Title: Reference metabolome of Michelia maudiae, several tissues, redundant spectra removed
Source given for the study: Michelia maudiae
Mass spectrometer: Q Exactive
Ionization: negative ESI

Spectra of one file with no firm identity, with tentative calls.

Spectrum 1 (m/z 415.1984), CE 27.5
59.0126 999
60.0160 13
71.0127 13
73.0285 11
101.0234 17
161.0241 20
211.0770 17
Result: Formula candidates: C21H27N4O5-, score 0.52. If right, neutral C21H28N4O5, [M-H]-.

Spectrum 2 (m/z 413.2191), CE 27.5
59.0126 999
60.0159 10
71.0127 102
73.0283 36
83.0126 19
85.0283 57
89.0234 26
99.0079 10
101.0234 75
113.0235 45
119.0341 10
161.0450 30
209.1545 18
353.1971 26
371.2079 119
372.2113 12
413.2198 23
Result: Losses from the precursor: C2H2O to 371.2079. Formula candidates: C22H29N4O4-, score 0.44.

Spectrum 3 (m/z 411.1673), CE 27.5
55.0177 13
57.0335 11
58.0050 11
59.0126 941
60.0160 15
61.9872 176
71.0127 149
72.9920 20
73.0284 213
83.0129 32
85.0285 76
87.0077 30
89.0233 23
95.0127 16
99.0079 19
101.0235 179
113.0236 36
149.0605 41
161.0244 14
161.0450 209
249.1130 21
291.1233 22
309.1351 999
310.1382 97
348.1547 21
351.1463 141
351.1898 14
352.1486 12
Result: Losses from the precursor: C2H4O2 to 351.1463. Formula candidates: C21H23N4O5-, score 0.32.

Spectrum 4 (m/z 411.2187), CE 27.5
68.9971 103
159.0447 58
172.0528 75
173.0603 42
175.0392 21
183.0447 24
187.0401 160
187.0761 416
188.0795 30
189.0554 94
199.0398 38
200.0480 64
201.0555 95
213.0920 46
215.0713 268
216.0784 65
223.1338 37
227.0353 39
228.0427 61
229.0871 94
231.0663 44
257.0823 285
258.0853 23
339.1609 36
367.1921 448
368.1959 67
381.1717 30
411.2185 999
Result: Formula candidates: C25H31O5-, score 0.41.

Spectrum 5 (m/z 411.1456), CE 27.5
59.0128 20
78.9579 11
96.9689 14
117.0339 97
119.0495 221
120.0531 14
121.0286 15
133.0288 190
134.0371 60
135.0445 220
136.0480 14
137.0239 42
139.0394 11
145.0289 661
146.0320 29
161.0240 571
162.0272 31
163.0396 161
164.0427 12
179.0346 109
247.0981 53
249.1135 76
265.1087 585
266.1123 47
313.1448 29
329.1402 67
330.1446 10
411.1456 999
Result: Peaks explained: 265.1087 C14H17O5-, 161.0240 C9H5O3-, 145.0289 C9H5O2-, 135.0445 C8H7O2-, 133.0288 C8H5O2-, 119.0495 C8H7O-. Ion formula probably C23H23O7-.

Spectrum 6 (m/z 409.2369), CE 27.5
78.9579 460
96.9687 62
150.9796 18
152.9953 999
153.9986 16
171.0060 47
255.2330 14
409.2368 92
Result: Main product ions: 171.0060 C3H8O6P-, 152.9953 C3H6O5P-. Probably LPA 16:0, C19H39O7P, as [M-H]-.

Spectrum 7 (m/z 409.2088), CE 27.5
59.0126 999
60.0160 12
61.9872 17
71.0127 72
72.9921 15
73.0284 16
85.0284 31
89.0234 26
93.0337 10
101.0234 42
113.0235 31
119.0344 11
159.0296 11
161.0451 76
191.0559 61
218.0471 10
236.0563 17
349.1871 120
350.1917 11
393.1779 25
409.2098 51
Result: Losses from the precursor: C2H4O2 to 349.1871. Formula candidates: C19H29N4O6-, score 0.12.

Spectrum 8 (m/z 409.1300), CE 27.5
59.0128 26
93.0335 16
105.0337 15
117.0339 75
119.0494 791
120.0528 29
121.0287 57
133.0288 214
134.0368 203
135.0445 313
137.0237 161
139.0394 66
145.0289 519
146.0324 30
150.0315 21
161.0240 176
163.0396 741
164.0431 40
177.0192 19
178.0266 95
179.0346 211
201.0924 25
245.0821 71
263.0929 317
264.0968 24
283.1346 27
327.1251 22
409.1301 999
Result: Fragments: 163.0396 C9H7O3-, 119.0494 C8H7O-. Likely formula C23H22O7 ([M-H]-, ion C23H21O7-).

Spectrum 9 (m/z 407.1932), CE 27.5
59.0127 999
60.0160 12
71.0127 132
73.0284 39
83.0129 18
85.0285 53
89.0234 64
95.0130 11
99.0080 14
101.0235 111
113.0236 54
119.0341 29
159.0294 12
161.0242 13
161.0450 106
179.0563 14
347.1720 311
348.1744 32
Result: Losses from the precursor: C2H4O2 to 347.1720. Formula candidates: C19H27N4O6-, score 0.37.

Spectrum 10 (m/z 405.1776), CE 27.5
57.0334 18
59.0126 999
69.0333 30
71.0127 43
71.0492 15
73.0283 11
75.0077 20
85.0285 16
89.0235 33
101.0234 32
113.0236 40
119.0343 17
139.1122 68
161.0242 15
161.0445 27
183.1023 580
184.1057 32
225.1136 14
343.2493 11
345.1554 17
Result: Formula candidates: C19H25N4O6-, score 0.41.

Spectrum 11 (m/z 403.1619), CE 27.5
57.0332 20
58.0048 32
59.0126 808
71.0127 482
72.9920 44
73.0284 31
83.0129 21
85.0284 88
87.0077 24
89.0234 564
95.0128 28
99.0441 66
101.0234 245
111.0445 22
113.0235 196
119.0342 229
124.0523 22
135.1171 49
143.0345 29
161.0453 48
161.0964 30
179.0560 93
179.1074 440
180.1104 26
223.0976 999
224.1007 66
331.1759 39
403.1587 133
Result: Formula candidates: C19H23N4O6-, score 0.37.

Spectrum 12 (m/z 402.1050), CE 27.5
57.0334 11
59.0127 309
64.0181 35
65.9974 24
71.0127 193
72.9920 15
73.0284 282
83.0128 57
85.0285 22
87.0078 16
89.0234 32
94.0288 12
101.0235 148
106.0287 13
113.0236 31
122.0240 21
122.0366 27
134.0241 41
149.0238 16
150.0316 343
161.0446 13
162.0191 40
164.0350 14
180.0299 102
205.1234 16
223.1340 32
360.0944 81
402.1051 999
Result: Losses from the precursor: C2H2O to 360.0944. Fragments with one fitting formula: 122.0366 C5H4N3O-. Formula candidates: C17H16N5O7-, score 0.14.

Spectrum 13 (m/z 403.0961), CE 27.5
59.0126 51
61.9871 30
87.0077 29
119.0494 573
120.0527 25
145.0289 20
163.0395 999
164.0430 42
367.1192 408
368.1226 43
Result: Losses from the precursor: HCl to 367.1192. Formula candidates: C22H16ClN4O2-, score 0.13.

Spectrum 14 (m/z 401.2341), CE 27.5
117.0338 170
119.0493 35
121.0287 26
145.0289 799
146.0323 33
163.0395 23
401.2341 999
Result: Formula candidates: C25H29N4O-, score 0.11.

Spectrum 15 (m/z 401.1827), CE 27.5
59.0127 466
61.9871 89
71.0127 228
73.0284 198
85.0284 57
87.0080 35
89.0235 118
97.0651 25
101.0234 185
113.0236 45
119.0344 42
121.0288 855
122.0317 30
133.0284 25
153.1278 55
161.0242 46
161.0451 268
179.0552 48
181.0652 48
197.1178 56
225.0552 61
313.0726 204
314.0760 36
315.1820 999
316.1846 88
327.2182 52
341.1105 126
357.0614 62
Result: Losses from the precursor: C3H2O3 to 315.1820. Formula candidates: C20H25N4O5-, score 0.35.

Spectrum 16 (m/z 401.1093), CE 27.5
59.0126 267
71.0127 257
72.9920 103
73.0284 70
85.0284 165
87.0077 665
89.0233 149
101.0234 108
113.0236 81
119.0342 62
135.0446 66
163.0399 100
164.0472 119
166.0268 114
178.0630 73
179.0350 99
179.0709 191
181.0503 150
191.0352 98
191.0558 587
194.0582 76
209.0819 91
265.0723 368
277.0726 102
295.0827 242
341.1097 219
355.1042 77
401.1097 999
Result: Losses from the precursor: CH2O2 to 355.1042. Assigned ions: 295.0827 C14H15O7-, 265.0723 C13H13O6-, 191.0558 C7H11O6-. The ion is C17H21O11-.

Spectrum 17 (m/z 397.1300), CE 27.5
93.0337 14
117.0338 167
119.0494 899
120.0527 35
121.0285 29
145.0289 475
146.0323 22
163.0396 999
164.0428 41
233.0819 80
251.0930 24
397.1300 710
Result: Fragments: 163.0396 C9H7O3-, 145.0289 C9H5O2-, 119.0494 C8H7O-, 117.0338 C8H5O-. Likely formula C22H22O7 ([M-H]-, ion C22H21O7-).
Chance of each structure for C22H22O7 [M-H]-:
  O=C(C=Cc1ccc(O)cc1)OC1CC(=O)OC(C(O)C(O)c2ccccc2)C1 (in silico) 9%
  O=C(C=Cc1ccc(O)cc1)OCC(CO)COC(=O)C=Cc1ccc(O)cc1 (in silico) 3%
  not listed 88%

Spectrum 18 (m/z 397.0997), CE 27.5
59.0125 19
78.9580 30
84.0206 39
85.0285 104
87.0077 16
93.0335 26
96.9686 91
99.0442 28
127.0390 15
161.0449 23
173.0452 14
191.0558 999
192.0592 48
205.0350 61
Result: Formula candidates: C15H17N4O9-, score 0.33.

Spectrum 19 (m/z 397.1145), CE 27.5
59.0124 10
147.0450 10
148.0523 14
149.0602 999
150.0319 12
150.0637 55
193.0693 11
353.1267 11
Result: Likely formula C18H22O10 ([M-H]-, ion C18H21O10-).
Chance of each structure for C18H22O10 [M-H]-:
  C=CCc1ccc(O)c(OC2OC(COC(=O)CC(=O)O)C(O)C(O)C2O)c1 (in silico) 12%
  C=CCc1ccc(OC2OC(COC(=O)CC(=O)O)C(O)C(O)C2O)c(O)c1 (in silico) 3%
  not listed 85%
